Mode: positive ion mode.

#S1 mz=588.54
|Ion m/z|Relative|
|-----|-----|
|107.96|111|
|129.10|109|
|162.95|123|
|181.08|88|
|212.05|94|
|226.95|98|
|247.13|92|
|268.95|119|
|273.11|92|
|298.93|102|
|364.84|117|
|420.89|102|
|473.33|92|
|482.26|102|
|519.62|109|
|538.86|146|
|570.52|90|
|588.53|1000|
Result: Likely inorganic or metal-containing ion. Estimated probability 0.65. Retention 12.0 min.

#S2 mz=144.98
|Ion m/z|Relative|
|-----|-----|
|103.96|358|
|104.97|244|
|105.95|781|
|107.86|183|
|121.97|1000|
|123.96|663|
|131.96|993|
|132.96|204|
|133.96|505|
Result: Likely inorganic or metal-containing ion. Estimated probability 0.80. Retention 11.8 min.

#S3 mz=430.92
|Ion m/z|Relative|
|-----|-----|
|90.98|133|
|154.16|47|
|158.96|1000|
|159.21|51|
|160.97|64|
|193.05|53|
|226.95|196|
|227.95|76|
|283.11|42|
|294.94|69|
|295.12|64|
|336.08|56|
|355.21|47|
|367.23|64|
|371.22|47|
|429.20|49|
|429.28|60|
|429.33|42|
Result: Likely inorganic or metal-containing ion. Estimated probability 0.80. Retention 12.2 min.

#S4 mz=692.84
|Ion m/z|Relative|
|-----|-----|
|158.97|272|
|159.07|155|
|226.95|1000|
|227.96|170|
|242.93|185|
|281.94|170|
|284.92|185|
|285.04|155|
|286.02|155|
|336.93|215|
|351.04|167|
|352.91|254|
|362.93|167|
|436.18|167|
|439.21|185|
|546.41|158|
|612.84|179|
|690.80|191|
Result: Likely inorganic or metal-containing ion. Estimated probability 0.65. Retention 12.2 min.

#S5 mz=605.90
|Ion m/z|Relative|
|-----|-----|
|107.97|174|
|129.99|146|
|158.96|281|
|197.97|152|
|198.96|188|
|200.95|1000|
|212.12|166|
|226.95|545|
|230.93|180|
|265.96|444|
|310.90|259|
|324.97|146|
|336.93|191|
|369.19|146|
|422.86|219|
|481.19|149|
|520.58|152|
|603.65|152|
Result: Likely inorganic or metal-containing ion. Estimated probability 0.65. Retention 12.0 min.

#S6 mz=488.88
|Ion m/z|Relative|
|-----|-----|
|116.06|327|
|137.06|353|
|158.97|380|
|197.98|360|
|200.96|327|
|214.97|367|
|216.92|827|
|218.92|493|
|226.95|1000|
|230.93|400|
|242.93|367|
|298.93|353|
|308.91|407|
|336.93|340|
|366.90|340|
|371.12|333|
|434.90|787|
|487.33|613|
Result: Likely inorganic or metal-containing ion. Estimated probability 0.65. Retention 12.2 min.

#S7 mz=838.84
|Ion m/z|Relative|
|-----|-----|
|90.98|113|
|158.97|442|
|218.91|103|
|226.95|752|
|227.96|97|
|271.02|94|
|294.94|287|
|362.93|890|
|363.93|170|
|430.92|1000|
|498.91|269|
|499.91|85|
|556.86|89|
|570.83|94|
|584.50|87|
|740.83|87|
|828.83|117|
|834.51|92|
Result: Probably not a sample metabolite as such: salt cluster ion, C12H12O24Na13+. Estimated probability 0.71. Retention 11.8 min.

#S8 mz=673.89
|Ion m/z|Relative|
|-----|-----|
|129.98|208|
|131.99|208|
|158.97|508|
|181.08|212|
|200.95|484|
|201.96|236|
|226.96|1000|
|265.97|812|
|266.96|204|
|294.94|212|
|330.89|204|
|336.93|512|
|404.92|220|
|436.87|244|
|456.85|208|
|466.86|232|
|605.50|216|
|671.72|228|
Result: Likely inorganic or metal-containing ion. Estimated probability 0.65. Retention 12.4 min.

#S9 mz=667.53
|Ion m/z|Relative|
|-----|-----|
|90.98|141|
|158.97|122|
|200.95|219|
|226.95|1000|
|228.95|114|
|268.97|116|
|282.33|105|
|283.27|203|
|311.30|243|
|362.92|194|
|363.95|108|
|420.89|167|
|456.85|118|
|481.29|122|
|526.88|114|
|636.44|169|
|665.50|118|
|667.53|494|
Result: Likely inorganic or metal-containing ion. Estimated probability 0.65. Retention 12.3 min.

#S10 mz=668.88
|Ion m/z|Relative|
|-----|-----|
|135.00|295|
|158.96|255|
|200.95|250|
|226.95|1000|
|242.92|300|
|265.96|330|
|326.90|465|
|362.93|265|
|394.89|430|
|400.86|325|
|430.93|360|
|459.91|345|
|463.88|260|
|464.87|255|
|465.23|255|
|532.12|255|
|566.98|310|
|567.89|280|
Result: Likely inorganic or metal-containing ion. Estimated probability 0.65. Retention 12.3 min.

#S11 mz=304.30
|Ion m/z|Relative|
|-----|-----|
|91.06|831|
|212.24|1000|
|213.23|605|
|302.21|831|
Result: Ion formula probably C21H38N+. Retention 12.0 min.

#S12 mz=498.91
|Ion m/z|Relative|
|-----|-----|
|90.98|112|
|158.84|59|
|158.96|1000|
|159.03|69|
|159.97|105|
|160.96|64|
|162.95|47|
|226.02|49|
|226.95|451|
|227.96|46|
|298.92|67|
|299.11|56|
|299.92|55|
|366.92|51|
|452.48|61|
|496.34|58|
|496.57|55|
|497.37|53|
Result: Likely inorganic or metal-containing ion. Estimated probability 0.80. Retention 12.1 min.

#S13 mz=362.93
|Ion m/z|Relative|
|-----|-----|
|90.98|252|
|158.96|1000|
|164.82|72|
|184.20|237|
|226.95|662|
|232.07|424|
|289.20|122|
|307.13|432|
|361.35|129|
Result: Likely inorganic or metal-containing ion. This scan alone may not settle the call. Estimated probability 0.60. Retention 11.7 min.

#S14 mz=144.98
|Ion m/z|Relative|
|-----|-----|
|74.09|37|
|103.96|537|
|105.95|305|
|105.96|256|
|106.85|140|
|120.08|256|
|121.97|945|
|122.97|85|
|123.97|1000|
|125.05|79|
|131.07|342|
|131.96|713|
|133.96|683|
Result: Likely inorganic or metal-containing ion. Estimated probability 0.80. Retention 12.2 min.

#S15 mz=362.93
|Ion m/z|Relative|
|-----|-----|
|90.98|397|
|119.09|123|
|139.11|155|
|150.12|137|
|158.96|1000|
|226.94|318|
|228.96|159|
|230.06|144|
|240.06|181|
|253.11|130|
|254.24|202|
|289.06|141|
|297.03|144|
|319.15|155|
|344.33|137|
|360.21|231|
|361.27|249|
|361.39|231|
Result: Likely inorganic or metal-containing ion. This scan alone may not settle the call. Estimated probability 0.68. Retention 12.2 min.

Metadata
Sample origin: Homo sapiens
MS platform: maXis
Preparation in this study: Sputum extracted sequentially with ethyl acetate then methanol, dried, redissolved in methanol. Bruker maXis qTOF, water/acetonitrile gradient with 0.1% formic acid, positive mode data-dependent MS/MS.
Method: maXis qTOF, positive mode
Material: sputum
Clinical group: cystic fibrosis
Extract: ethyl acetate then methanol
Study: 4y longitudinal
Accession: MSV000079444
